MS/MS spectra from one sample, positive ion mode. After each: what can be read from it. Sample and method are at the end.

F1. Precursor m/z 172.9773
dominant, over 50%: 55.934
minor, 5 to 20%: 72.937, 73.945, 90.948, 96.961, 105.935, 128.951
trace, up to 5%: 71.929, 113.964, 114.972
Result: Likely inorganic or metal-containing ion. Retention 267 s.

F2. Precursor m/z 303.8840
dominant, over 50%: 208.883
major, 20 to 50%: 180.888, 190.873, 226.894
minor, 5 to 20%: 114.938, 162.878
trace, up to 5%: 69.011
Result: Likely inorganic or metal-containing ion. Retention 267 s.

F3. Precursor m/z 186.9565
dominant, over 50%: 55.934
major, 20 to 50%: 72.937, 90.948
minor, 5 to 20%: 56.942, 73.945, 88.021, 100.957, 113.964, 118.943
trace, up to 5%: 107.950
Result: Likely inorganic or metal-containing ion. Retention 268 s.

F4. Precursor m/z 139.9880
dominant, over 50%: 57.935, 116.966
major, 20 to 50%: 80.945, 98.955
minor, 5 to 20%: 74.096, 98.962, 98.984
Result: Likely inorganic or metal-containing ion. Retention 268 s.

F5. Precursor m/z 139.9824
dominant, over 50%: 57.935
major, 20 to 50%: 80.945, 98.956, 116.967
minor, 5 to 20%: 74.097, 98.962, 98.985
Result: Likely inorganic or metal-containing ion. Retention 269 s.

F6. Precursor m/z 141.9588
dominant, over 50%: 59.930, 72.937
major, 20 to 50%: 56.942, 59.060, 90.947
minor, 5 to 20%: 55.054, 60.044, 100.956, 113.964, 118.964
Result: Likely inorganic or metal-containing ion. Retention 269 s.

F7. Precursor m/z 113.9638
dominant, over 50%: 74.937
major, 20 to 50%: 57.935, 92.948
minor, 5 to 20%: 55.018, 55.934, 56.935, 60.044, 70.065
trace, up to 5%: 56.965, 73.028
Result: Likely inorganic or metal-containing ion. Retention 269 s.

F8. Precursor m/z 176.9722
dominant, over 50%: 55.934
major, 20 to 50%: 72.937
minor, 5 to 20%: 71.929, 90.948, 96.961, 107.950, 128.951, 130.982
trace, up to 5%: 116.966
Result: Likely inorganic or metal-containing ion. Retention 269 s.

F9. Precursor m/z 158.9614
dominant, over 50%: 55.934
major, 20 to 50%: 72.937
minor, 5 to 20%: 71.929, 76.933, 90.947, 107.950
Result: Likely inorganic or metal-containing ion. Retention 270 s.

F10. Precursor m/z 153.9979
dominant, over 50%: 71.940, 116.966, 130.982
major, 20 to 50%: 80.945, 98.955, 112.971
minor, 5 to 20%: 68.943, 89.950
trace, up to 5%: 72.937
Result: Likely inorganic or metal-containing ion. Retention 270 s.

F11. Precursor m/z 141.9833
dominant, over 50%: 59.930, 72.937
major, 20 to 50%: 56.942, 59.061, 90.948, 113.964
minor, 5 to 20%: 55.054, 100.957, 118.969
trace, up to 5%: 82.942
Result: Likely inorganic or metal-containing ion. Retention 270 s.

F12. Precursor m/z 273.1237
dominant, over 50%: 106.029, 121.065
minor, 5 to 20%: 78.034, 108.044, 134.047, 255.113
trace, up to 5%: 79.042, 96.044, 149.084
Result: Tentatively COc1ccc(C(O)CNC(=O)c2cccnc2)cc1 or a related isomer (C15H16N2O3, [M+H]+). Class: Pyridines and derivatives. Retention 272 s.
Peaks:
- 255.113 C15H15N2O2+ (loss of H2O)
- 134.047 C7H6N2O+•
- 121.065 C8H9O+
- 108.044 C6H6NO+
- 106.029 C6H4NO+
- 96.044 C5H6NO+
- 78.034 C5H4N+
Structure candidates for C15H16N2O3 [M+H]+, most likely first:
- 0.33 COc1ccc(C(O)CNC(=O)c2cccnc2)cc1
- 0.67 something else

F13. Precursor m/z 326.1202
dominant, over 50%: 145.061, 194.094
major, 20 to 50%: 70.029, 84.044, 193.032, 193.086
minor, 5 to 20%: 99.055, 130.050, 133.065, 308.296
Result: Small ions: 145.061 C5H9N2O3+, 130.050 C5H8NO3+, 99.055 C4H7N2O+, 84.044 C4H6NO+, 70.029 C3H4NO+. Retention 273 s.

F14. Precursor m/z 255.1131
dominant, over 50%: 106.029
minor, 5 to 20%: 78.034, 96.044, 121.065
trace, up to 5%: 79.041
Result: [M+H-H2O]+ of C15H16N2O3; best candidate, uncertain: COc1ccc(C(O)CNC(=O)c2cccnc2)cc1. Retention 273 s.
Peaks:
- 121.065 C8H9O+
- 106.029 C6H4NO+
- 96.044 C5H6NO+
- 78.034 C5H4N+
Structure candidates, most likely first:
- 0.51 COc1ccc(C(O)CNC(=O)c2cccnc2)cc1 as [M+H-H2O]+
- 0.07 N-[(Z)-2-(4-methoxyphenyl)ethenyl]pyridine-3-carboxamide, COc1ccc(C=CNC(=O)c2cccnc2)cc1 as [M+H]+
- 0.42 something else

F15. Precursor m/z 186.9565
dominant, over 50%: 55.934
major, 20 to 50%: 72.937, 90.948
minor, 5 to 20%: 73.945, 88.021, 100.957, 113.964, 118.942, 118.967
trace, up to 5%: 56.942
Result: Likely inorganic or metal-containing ion. Retention 273 s.

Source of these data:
Organism: Piper
MS platform: Orbitrap ID-X
Preparation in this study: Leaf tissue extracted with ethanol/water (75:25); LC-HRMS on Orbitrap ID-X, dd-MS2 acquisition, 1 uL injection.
This injection: material: leaf; extract: ethanol/water 75:25; method: LC-HRMS Orbitrap ID-X, dd-MS2, 1 uL injection
Study: Piper Plants LC-HRMS Screening
